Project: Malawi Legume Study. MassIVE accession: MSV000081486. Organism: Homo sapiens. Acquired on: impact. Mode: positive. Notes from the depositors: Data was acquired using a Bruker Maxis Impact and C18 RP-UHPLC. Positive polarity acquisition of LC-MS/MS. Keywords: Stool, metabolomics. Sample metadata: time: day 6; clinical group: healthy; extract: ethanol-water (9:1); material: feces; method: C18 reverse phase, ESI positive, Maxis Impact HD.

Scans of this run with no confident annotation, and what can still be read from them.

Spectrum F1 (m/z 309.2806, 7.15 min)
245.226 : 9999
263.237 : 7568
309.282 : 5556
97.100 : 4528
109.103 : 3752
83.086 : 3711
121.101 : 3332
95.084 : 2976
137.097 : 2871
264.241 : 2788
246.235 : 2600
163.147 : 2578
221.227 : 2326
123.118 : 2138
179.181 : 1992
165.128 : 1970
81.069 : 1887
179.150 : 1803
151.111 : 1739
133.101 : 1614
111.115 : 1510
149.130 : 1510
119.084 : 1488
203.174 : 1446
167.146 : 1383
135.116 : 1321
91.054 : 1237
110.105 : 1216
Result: Neutral losses: C2H6O to 263.237. Fragments with one fitting formula: 165.128 C11H17O+, 137.097 C9H13O+, 121.101 C9H13+, 91.054 C7H7+, 83.086 C6H11+.

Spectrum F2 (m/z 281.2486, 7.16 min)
263.235 : 9999
245.228 : 9032 [C18H29+]
97.101 : 7485 [C7H13+]
83.086 : 7162 [C6H11+]
81.070 : 6059 [C6H9+]
111.117 : 4619 [C8H15+]
95.085 : 4362 [C7H11+]
149.133 : 3515 [C11H17+]
133.099 : 3310
179.144 : 3191 [C12H19O+]
165.130 : 2971
151.116 : 2700
193.159 : 2496 [C13H21O+]
221.225 : 2292 [C16H29+]
139.114 : 2173
161.129 : 2071
264.246 : 1833
165.164 : 1799 [C12H21+]
93.069 : 1782
109.099 : 1782
147.119 : 1765
179.181 : 1698
135.114 : 1612
153.130 : 1612
189.163 : 1595
119.086 : 1578 [C9H11+]
137.094 : 1545
167.144 : 1460 [C11H19O+]
Result: Likely formula C18H32O2 ([M+H]+, ion C18H33O2+). Likely class: Fatty Acyls.

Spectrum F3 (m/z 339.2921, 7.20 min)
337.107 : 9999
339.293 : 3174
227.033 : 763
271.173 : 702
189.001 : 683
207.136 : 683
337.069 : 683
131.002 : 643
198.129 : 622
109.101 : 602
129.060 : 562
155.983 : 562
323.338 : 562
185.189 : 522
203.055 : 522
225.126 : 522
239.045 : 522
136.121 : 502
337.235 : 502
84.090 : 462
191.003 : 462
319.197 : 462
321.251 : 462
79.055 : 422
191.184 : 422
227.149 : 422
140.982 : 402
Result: Composition C21H39O3+; not identified further. This scan alone may not settle the call. Some main peaks are unassigned, so the spectrum may be mixed.

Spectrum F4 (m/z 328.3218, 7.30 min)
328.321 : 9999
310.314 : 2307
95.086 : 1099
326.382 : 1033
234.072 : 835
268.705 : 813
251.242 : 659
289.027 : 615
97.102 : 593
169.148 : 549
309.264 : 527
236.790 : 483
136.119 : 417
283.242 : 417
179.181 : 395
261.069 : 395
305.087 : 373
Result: Best ion formula, uncertain: C20H42NO2+.

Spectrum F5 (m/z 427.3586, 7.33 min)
165.091 : 9999 [C10H13O2+]
427.356 : 5551 [precursor]
111.116 : 1546 [C8H15+]
219.140 : 1520
410.369 : 1299
203.108 : 1243 [C13H15O2+]
137.095 : 1188 [C9H13O+]
289.206 : 1188
206.132 : 1160
168.047 : 1105
399.321 : 1077
425.279 : 1022
177.086 : 994
290.303 : 994
163.106 : 967
101.068 : 939
297.707 : 939
149.102 : 884
407.278 : 829
368.334 : 773
231.143 : 746
133.098 : 718
107.965 : 690
135.113 : 690
179.108 : 663
231.739 : 663
262.968 : 663
395.373 : 663
Result: Best ion formula, uncertain: C29H47O2+.
Possible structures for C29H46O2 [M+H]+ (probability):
- CC(C)=CCCC(C)=CCCC(C)CCCC1(C)CCc2c(C)c(O)c(C)c(C)c2O1: 0.22
- C=CC(C(C)CCC=C(C)CCCC(C)C)C1(C)CCc2c(C)c(O)c(C)c(C)c2O1: 0.05
- Cc1c(C)c2c(c(C)c1O)CCC(C)(CCCC(C)CC=CC(C)C=CCC(C)C)O2: 0.04
- CC(C)=CCCC(C)CCCC(C)=CCCC1(C)CCc2c(C)c(O)c(C)c(C)c2O1 (in silico): 0.03
- not listed: 0.66

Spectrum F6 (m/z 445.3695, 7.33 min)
427.361 : 9999 [C29H47O2+]
165.091 : 2541 [C10H13O2+]
428.362 : 1824
205.123 : 1564 [C13H17O2+]
372.294 : 1498
176.086 : 1238
136.065 : 1205
166.093 : 1140
203.109 : 1140
111.116 : 977 [C8H15+]
125.129 : 977
163.108 : 977
360.999 : 977
429.384 : 977
83.083 : 945
163.149 : 879 [C12H19+]
137.097 : 847 [C9H13O+]
258.966 : 847
378.331 : 847
167.175 : 814
149.096 : 782 [C10H13O+]
178.080 : 749
191.101 : 749
337.197 : 749
343.233 : 749
95.085 : 716 [C7H11+]
225.078 : 716
370.107 : 716
Result: Best ion formula, uncertain: C29H49O3+.

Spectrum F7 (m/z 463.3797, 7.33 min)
427.357 : 9999 [C29H47O2+]
165.092 : 4904 [C10H13O2+]
428.359 : 3220
81.069 : 973 [C6H9+]
203.107 : 876 [C13H15O2+]
345.283 : 726
301.223 : 712
205.117 : 699
83.083 : 685
97.103 : 671
357.290 : 657
427.285 : 657
196.107 : 644
216.121 : 644
445.370 : 644 [C29H49O3+]
219.138 : 575 [C14H19O2+]
231.140 : 561
213.128 : 507 [C15H17O+]
429.361 : 507
217.135 : 425
255.174 : 425
409.349 : 425 [C29H45O+]
360.969 : 411
461.261 : 411
Result: Composition C29H51O4+; not identified further. This scan alone may not settle the call.

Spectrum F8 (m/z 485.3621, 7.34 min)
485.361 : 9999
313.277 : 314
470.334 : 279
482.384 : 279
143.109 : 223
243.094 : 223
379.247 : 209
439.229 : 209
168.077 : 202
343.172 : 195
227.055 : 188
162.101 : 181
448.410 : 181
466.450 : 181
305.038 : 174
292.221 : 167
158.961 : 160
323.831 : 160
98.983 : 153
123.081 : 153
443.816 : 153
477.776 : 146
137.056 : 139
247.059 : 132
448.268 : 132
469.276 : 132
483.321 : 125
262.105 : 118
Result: Best ion formula, uncertain: C31H49O4+. This scan alone may not settle the call.

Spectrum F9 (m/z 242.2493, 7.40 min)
242.251 : 9999
99.118 : 4152 [C7H15+]
197.124 : 3845
83.085 : 3692 [C6H11+]
Result: Best ion formula, uncertain: C15H32NO+. This scan alone may not settle the call.

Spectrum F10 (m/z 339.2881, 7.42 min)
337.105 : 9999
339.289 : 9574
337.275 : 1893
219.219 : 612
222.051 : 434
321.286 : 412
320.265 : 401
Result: Best ion formula, uncertain: C21H39O3+. This scan alone may not settle the call.

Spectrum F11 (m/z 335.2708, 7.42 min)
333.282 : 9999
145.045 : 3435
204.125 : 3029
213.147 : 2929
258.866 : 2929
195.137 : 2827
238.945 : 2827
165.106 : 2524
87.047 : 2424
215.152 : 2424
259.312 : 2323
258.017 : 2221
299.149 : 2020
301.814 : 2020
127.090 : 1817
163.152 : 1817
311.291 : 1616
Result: Best ion formula, uncertain: C20H35N2O2+. This scan alone may not settle the call. Some main peaks are unassigned, so the spectrum may be mixed.

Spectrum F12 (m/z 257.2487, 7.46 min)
257.248 : 9999 [precursor]
83.085 : 1588 [C6H11+]
85.100 : 1005 [C6H13+]
103.075 : 895 [C5H11O2+]
89.060 : 676
97.101 : 472 [C7H13+]
131.110 : 461
111.082 : 439
201.185 : 390 [C12H25O2+]
163.149 : 368
75.043 : 341 [C3H7O2+]
81.072 : 308
101.059 : 275 [C5H9O2+]
121.029 : 253
187.172 : 225
117.089 : 214
153.126 : 214
76.109 : 192
93.072 : 192
159.135 : 181
95.087 : 176 [C7H11+]
99.081 : 176 [C6H11O+]
97.066 : 170
145.032 : 170
87.078 : 154
123.117 : 154 [C9H15+]
186.159 : 154
206.182 : 154
Result: Probably FA 16:0, C16H32O2, as [M+H]+.

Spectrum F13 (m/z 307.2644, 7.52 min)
289.254 : 9999 [C20H33O+]
307.264 : 9623 [precursor]
81.069 : 7304 [C6H9+]
271.244 : 4943
123.118 : 3862 [C9H15+]
109.100 : 3708
95.086 : 3288 [C7H11+]
173.136 : 3003
137.134 : 2868 [C10H17+]
209.156 : 2627
181.127 : 2450
290.255 : 2428
135.114 : 2185
97.100 : 1898 [C7H13+]
151.149 : 1699 [C11H19+]
187.147 : 1699
121.103 : 1545
125.132 : 1457 [C9H17+]
223.172 : 1412
305.169 : 1302
145.101 : 1148 [C11H13+]
83.087 : 1126
179.137 : 1126
195.139 : 1126 [C12H19O2+]
175.150 : 1081 [C13H19+]
211.170 : 1081 [C13H23O2+]
94.073 : 1059
185.158 : 1037
Result: Tentatively the lipid FA 20:3 (C20H34O2, [M+H]+).

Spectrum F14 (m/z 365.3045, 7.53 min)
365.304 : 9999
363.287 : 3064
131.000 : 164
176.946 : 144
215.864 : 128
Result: Best ion formula, uncertain: C23H41O3+. This scan alone may not settle the call.

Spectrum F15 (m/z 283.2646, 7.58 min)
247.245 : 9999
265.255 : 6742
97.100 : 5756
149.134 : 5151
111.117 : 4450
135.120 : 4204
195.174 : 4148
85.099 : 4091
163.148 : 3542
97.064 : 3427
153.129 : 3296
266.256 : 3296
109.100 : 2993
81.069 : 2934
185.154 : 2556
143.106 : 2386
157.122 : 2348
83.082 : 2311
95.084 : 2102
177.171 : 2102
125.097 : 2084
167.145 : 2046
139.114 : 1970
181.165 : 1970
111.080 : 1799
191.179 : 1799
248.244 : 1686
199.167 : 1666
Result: Likely formula C18H34O2 ([M+H]+, ion C18H35O2+).

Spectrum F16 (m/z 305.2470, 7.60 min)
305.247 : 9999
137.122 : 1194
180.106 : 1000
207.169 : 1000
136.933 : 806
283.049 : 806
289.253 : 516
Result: Best ion formula, uncertain: C20H33O2+. This scan alone may not settle the call.

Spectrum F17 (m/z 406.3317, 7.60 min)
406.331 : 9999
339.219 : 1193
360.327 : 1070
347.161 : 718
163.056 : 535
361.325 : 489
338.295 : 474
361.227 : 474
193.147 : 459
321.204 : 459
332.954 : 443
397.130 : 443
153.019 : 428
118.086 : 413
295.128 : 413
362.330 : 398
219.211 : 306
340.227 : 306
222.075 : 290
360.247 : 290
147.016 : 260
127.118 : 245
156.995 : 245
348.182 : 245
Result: Best ion formula, uncertain: C25H44NO3+.

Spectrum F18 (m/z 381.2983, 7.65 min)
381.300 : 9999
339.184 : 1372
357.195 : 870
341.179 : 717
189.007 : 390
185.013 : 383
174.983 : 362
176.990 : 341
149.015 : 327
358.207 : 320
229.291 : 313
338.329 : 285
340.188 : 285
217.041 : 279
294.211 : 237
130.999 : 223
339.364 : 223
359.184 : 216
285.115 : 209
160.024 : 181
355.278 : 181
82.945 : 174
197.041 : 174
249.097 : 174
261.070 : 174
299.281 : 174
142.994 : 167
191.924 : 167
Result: Best ion formula, uncertain: C23H41O4+. This scan alone may not settle the call.

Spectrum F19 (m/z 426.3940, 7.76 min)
408.383 : 9999 [C26H50NO2+]
426.394 : 5424 [precursor]
242.285 : 3005 [C16H36N+]
184.130 : 2190
240.267 : 1765
385.241 : 1699
409.392 : 1699
90.976 : 1503
166.121 : 1503
380.388 : 1177 [C25H50NO+]
91.051 : 1144
386.981 : 1144
80.946 : 1111
137.098 : 980
217.085 : 980
311.248 : 980
319.291 : 948
424.336 : 948
245.190 : 915
325.822 : 915
203.048 : 882
365.218 : 882
381.402 : 882
138.135 : 850
203.855 : 850
414.789 : 850
347.241 : 817
167.101 : 784
Result: Best ion formula, uncertain: C26H52NO3+.
